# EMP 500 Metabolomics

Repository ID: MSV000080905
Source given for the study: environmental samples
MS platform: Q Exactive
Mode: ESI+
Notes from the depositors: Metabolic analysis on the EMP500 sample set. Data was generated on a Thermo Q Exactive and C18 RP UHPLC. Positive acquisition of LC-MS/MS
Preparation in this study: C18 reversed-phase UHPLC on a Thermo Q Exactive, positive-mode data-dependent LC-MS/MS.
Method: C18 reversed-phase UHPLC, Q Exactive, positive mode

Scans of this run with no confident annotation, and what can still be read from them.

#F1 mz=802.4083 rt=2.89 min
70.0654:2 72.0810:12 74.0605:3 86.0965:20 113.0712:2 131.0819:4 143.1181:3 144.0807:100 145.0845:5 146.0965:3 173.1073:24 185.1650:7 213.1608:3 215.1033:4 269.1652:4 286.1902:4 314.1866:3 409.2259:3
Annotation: Small ions: 173.1073 C11H13N2+, 144.0807 C10H10N+, 86.0965 C5H12N+, 72.0810 C4H10N+. Commonly read as 86.0965 (leucine or isoleucine immonium), though other structures fit.

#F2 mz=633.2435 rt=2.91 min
72.0810:4 133.0282:3 145.0284:20[C9H5O2+] 175.0389:10[C10H7O3+] 177.0209:5 177.0546:100[C10H9O3+] 178.0580:4 263.0694:3 265.1541:12[C14H21N2O3+] 291.1331:11[C15H19N2O4+] 307.0955:5[C19H15O4+] 308.0670:13[C18H12O5+•] 323.0909:12[C19H15O5+] 325.1067:6[C19H17O5+] 351.0863:39[C20H15O6+] 352.0897:3 369.0970:7[C20H17O7+] 457.1963:7[C24H29N2O7+]
Annotation: Ion formula probably C34H37N2O10+.
Ranked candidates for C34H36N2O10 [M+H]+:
  32% COc1cc(C=CC(=O)N2CC(Cc3cc(OC)c4c(c3)OCO4)N(C(C)=O)CC2Cc2cc(OC)c3c(c2)OCO3)ccc1O
  68% not listed

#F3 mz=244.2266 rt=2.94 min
57.0703:10[C4H9+] 69.0702:25[C5H9+] 81.0701:11[C6H9+] 83.0856:9[C6H11+] 86.0964:23 93.0698:7[C7H9+] 107.0856:11[C8H11+] 109.1008:10[C8H13+] 121.1009:19[C9H13+] 135.1170:10 182.1902:27[C12H24N+ (loss of C2H6O2)] 183.1939:84 184.1972:7 191.1793:39[C14H23+ (loss of 2 H2O + NH3)] 199.1481:8 209.1899:25[C14H25O+ (loss of H2O + NH3)] 227.1555:11 244.2275:100[precursor]
Annotation: The ion is C14H30NO2+.

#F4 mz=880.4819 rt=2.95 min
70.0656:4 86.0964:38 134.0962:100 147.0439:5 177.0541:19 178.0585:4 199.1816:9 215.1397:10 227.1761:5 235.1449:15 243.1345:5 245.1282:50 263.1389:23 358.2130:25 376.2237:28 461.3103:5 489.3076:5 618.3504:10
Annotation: Small ions: 134.0962 C9H12N+, 86.0964 C5H12N+. Commonly read as 86.0964 (leucine or isoleucine immonium), though other structures fit.

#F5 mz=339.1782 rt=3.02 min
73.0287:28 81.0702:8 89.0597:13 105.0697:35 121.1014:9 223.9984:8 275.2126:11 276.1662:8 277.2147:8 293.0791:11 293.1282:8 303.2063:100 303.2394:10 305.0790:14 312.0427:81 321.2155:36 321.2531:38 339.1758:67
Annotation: Small ions: 121.1014 C9H13+, 105.0697 C8H9+, 89.0597 C4H9O2+, 81.0702 C6H9+, 73.0287 C3H5O2+.

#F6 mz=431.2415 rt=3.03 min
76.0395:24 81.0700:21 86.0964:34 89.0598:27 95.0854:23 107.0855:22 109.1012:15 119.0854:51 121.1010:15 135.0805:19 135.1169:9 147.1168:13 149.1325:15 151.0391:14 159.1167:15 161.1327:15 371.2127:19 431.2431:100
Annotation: Small ions: 161.1327 C12H17+, 159.1167 C12H15+, 149.1325 C11H17+, 147.1168 C11H15+, 135.1169 C10H15+, 121.1010 C9H13+, 119.0854 C9H11+, 109.1012 C8H13+, 107.0855 C8H11+, 95.0854 C7H11+, 89.0598 C4H9O2+, 86.0964 C5H12N+, 81.0700 C6H9+, 76.0395 C2H6NO2+. Commonly read as 89.0598 (polyethylene glycol unit), 86.0964 (leucine or isoleucine immonium), though other structures fit.

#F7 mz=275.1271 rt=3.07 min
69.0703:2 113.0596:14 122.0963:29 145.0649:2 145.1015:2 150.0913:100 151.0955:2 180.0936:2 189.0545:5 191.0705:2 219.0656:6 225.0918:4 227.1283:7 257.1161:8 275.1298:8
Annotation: Ion formula probably C16H19O4+. This scan alone may not settle the call. Some main peaks are unassigned, so the spectrum may be mixed.

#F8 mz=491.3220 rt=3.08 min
69.0702:4 72.0810:20[C4H10N+] 86.0964:100[C5H12N+] 95.0852:2 120.0807:8[C8H10N+] 121.1012:2 166.0863:5[C9H12NO2+] 185.1647:41[C10H21N2O+] 199.1805:8[C11H23N2O+] 213.1596:34[C11H21N2O2+] 219.1500:4[C13H19N2O+] 227.1752:5[C12H23N2O2+] 245.1850:3 247.1445:3 279.1698:21[C15H23N2O3+] 326.2423:3
Annotation: Tentatively CC(C)CC(N)C(=O)NC(CC(C)C)C(=O)NC(C(=O)NC(Cc1ccccc1)C(=O)O)C(C)C or a related isomer (C26H42N4O5, [M+H]+). Likely class: Polypeptides.

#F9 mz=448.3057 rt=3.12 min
76.0395:76[C2H6NO2+] 81.0699:7[C6H9+] 85.0648:18[C5H9O+] 95.0854:9[C7H11+] 107.0855:12[C8H11+] 109.1012:7[C8H13+] 119.0855:26[C9H11+] 121.1010:7[C9H13+] 135.0804:15[C9H11O+] 135.1166:6[C10H15+] 136.0617:100 159.1167:13[C12H15+] 161.1323:9[C12H17+] 215.1789:8[C16H23+] 319.2411:11[C24H31+] 337.2520:22[C24H33O+] 355.2634:26[C24H35O2+ (loss of C2H7NO3)] 412.2849:11[C26H38NO3+ (loss of 2 H2O)]
Annotation: Ion C26H42NO5+, likely [M+H]+ of C26H41NO5; structure open. Likely class: Steroids and steroid derivatives.
Ranked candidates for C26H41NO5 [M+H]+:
  18% 7-oxo-glycolithocholate, CC(CCC(=O)NCC(=O)O)C1CCC2C3C(=O)CC4CC(O)CCC4(C)C3CCC12C
  3% CC(CCC(=O)NCC(=O)O)C1CCC2C3CC(=O)C4CC(O)CCC4(C)C3CCC12C (in silico)
  79% not listed

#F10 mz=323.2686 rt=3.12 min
56.0499:9[C3H6N+] 81.0700:5[C6H9+] 93.0698:6[C7H9+] 95.0855:7[C7H11+] 119.0856:6[C9H11+] 138.1277:10[C9H16N+] 140.1432:12[C9H18N+] 152.1434:8[C10H18N+] 276.2317:8[C18H30NO+ (loss of CH5NO)] 287.2003:31 291.0955:11 294.2421:72[C18H32NO2+ (loss of CH3N)] 295.0709:8 295.2471:7 305.2126:10 306.2062:8 306.2423:13[C19H32NO2+ (loss of NH3)] 323.2693:100[precursor]
Annotation: Ion formula probably C19H35N2O2+.

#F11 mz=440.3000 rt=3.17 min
81.0703:13[C6H9+] 84.0809:12[C5H10N+] 95.0858:17[C7H11+] 109.1017:18[C8H13+] 142.0269:22[C6H6O4+•] 145.0287:18[C9H5O2+] 177.0546:53[C10H9O3+] 177.1274:71[C12H17O+] 189.1263:11[C13H17O+] 237.1482:100[C14H21O3+] 327.2326:22[C22H31O2+] 345.2445:18 351.2329:21[C24H31O2+ (loss of H11NO4)] 369.2421:59[C24H33O3+ (loss of H9NO3)] 387.2531:73[C24H35O4+ (loss of 2 H2O + NH3)] 388.2565:7 405.2629:34[C24H37O5+ (loss of H2O + NH3)] 423.2794:16
Annotation: Ion formula probably C24H42NO6+. Another ion of the same compound would help confirm this.

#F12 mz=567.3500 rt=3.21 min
70.0653:8[C4H8N+] 72.0447:7[C3H6NO+] 84.0445:98[C4H6NO+] 87.0440:18[C4H7O2+] 89.0599:18[C4H9O2+] 96.0446:5[C5H6NO+] 110.0237:5[C5H4NO2+] 121.1011:6[C9H13+] 126.0548:35[C6H8NO2+] 144.0652:49[C6H10NO3+] 162.0764:45[C6H12NO4+] 292.2272:49[C18H30NO2+] 310.2375:29[C18H32NO3+] 322.2368:9 345.7005:5 370.2585:18[C20H36NO5+] 388.2693:100[C20H38NO6+] 447.3409:6[C23H47N2O6+]
Annotation: Ion C26H51N2O11+, likely [M+H]+ of C26H50N2O11; structure open.
Ranked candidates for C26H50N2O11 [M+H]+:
  18% CCCCCCCCCCCC(O)CC(=O)NC1C(O)OC(CO)C(OC2OC(CO)C(O)C(O)C2N)C1O
  82% not listed

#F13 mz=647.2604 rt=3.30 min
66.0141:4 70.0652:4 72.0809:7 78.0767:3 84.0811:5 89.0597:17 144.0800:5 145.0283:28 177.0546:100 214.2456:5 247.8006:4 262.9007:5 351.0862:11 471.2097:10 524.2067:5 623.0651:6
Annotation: Small ions: 144.0800 C10H10N+, 89.0597 C4H9O2+, 72.0809 C4H10N+. Commonly read as 89.0597 (polyethylene glycol unit), though other structures fit.

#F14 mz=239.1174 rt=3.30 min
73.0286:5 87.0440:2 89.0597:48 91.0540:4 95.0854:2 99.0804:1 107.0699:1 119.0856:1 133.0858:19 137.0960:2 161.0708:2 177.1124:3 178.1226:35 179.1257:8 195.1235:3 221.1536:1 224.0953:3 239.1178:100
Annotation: Small ions: 91.0540 C7H7+, 89.0597 C4H9O2+, 73.0286 C3H5O2+. Commonly read as 89.0597 (polyethylene glycol unit), though other structures fit.

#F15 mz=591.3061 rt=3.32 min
144.0807:100[C10H10N+] 145.0845:5 146.0964:50[C10H12N+] 160.0755:5[C10H10NO+] 172.0758:6[C11H10NO+] 188.1068:19[C12H14NO+] 199.0865:73[C12H11N2O+] 200.0894:5 214.1227:7[C14H16NO+] 243.1376:6[C16H19O2+] 282.1853:5[C19H24NO+] 339.1955:6[C22H27O3+] 383.1736:5[C25H23N2O2+] 401.1872:5[C25H25N2O3+] 427.2733:8[C29H35N2O+] 509.2768:7 537.2737:14[C34H37N2O4+ (loss of 3 H2O)] 555.2878:6[C34H39N2O5+ (loss of 2 H2O)]
Annotation: Ion formula probably C34H43N2O7+.

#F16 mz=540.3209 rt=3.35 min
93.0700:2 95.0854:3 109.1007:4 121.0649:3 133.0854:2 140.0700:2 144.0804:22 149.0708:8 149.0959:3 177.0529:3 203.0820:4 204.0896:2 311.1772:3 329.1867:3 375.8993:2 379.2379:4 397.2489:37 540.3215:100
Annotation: Small ions: 144.0804 C10H10N+, 121.0649 C8H9O+, 109.1007 C8H13+, 95.0854 C7H11+, 93.0700 C7H9+. Tentative formulas, best first: C34H42N3O3+ (score 0.15, explains 89%).

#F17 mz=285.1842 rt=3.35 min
69.0702:12[C5H9+] 73.0286:15[C3H5O2+] 81.0701:11[C6H9+] 83.0858:10[C6H11+] 89.0598:29 95.0856:12[C7H11+] 97.1013:9[C7H13+] 107.0853:8[C8H11+] 109.1013:10[C8H13+] 121.0648:100[C8H9O+] 133.0861:14 133.1011:11[C10H13+] 135.0807:8[C9H11O+] 147.1168:24[C11H15+] 151.1120:25[C10H15O+] 239.1496:11 267.1751:14[C19H23O+ (loss of H2O)] 285.1840:31[precursor]
Annotation: The ion is C19H25O2+. This scan alone may not settle the call.

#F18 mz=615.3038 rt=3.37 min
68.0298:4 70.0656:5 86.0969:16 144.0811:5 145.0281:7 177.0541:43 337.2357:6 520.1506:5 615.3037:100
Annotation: Ion formula probably C27H52NO10S2+. The selected precursor is its M+1 isotope peak.

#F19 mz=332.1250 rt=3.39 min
67.0546:32[C5H7+] 69.0701:38[C5H9+] 81.0700:58[C6H9+] 83.0857:15[C6H11+] 95.0854:73[C7H11+] 97.1011:16[C7H13+] 109.1012:55[C8H13+] 121.1010:37[C9H13+] 128.0705:17[C6H10NO2+] 133.1012:18[C10H13+] 135.1167:19[C10H15+] 137.0599:34[C8H9O2+] 149.0596:46[C9H9O2+] 153.0907:20[C9H13O2+] 167.0703:13[C9H11O3+] 232.1302:100 251.2004:21 279.1949:54
Annotation: Ion formula probably C19H19NNaO3+. Another ion of the same compound would help confirm this.

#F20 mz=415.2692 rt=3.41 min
67.0545:55[C5H7+] 69.0702:20[C5H9+] 81.0700:99[C6H9+] 83.0856:21[C6H11+] 89.0597:28[C4H9O2+] 93.0699:23[C7H9+] 95.0855:100[C7H11+] 107.0855:26[C8H11+] 109.1012:53[C8H13+] 119.0340:20[C4H7O4+] 121.1011:33[C9H13+] 123.1168:26[C9H15+] 133.1011:19[C10H13+] 135.1169:28[C10H15+] 147.1169:20[C11H15+] 161.1326:20[C12H17+] 261.2207:25[C18H29O+] 279.2316:22[C18H31O2+]
Annotation: Ion C22H39O7+, likely [M+H]+ of C22H38O7; structure open.

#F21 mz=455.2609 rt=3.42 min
81.0698:2 95.0854:2 107.0854:3[C8H11+] 109.1011:4[C8H13+] 119.0856:3[C9H11+] 121.1011:2 123.1168:2 133.1010:2 135.1168:3[C10H15+] 140.0681:7 141.0157:29[C4H6NaO4+] 159.1169:2 203.1791:3 319.2235:5[C18H32NaO3+] 337.2345:66[C18H34NaO4+] 338.2386:5 437.3418:2 455.2612:100[precursor]
Annotation: Ion formula probably C22H40NaO8+. Another ion of the same compound would help confirm this.

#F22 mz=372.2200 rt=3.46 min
73.0287:41[C3H5O2+] 81.0699:8[C6H9+] 87.0440:4 89.0597:100[C4H9O2+] 93.0700:4 95.0855:4[C7H11+] 107.0852:4 109.1011:9[C8H13+] 119.0853:7[C9H11+] 121.1011:8[C9H13+] 133.0859:62[C6H13O3+] 135.1168:8[C10H15+] 150.0778:8 159.1167:7[C12H15+] 177.1121:15[C8H17O4+] 191.1792:21[C14H23+] 327.1999:17[C14H31O8+ (loss of CH3NO)] 355.2643:10
Annotation: Ion C15H34NO9+, likely [M+NH4]+ of C15H30O9; structure open. This scan alone may not settle the call.
Ranked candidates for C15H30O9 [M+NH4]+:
  16% O=COCCOCCOCCOCCOCCOCCOCCO (in silico)
  4% O=C(O)CCOCCOCCOCCOCCOCCOCCO
  80% not listed

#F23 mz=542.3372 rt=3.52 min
69.0704:2[C5H9+] 81.0702:1[C6H9+] 93.0700:2[C7H9+] 95.0853:2[C7H11+] 107.0853:1[C8H11+] 109.1015:1[C8H13+] 121.1016:2[C9H13+] 144.0807:19[C10H10N+] 147.1162:1[C11H15+] 149.0712:6[C8H9N2O+] 175.1484:1[C13H19+] 379.2397:7 381.2544:4[C24H33N2O2+] 383.2684:1[C24H35N2O2+] 397.2473:13[C24H33N2O3+] 399.2634:7[C24H35N2O3+] 524.3272:5[C34H42N3O2+ (loss of H2O)] 542.3378:100[precursor]
Annotation: Ion formula probably C34H44N3O3+.

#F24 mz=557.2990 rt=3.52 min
97.0649:2 121.0647:2 144.0807:62[C10H10N+] 145.0842:3 146.0964:100[C10H12N+] 147.1000:4 173.1079:2 188.1072:2 199.0870:8[C12H11N2O+] 369.2074:2 394.2019:4[C24H28NO4+] 412.2122:4[C24H30NO5+] 539.2937:5 557.3066:18[precursor]
Annotation: Ion C34H41N2O5+, likely [M+H]+ of C34H40N2O5; structure open.
Ranked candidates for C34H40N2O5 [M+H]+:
  38% Chaetoglobosin K, CCC1C2C(C(C)c3c[nH]c4ccccc34)N=C(O)C23C(=O)C=CC(=O)C(O)C(C)=CC(C)CC=CC3C2OC12C
  13% CCC1C2C(C(C)c3c[nH]c4ccccc34)NC(=O)C23C(=O)CC2C(=O)C(O)=C(C)C2C(C)CC=CC3C2OC12C
  11% CCC1C(C)=C(O)C2C=CCC(C)C=C(C)C(O)C(=O)C=CC(=O)C23C(=O)NC(C(C)c2c[nH]c4ccccc24)C13
  38% not listed

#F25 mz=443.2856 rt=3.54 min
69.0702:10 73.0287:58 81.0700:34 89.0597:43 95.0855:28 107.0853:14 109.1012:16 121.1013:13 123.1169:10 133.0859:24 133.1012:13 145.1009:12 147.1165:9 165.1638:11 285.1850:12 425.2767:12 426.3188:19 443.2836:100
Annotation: Losses from the precursor: H2O to 425.2767. Tentative formulas, best first: C20H43O10+ (score 0.65, explains 87%); C21H39N4O6+ (score 0.25, explains 91%). The first would be C20H42O10 as [M+H]+. Under C20H43O10+: assigned ions: 425.2767 C20H41O9+, 165.1638 C12H21+, 147.1165 C11H15+, 145.1009 C11H13+, 133.1012 C10H13+, 133.0859 C6H13O3+, 123.1169 C9H15+, 121.1013 C9H13+, 109.1012 C8H13+, 107.0853 C8H11+, 95.0855 C7H11+, 89.0597 C4H9O2+, 81.0700 C6H9+, 73.0287 C3H5O2+, 69.0702 C5H9+.
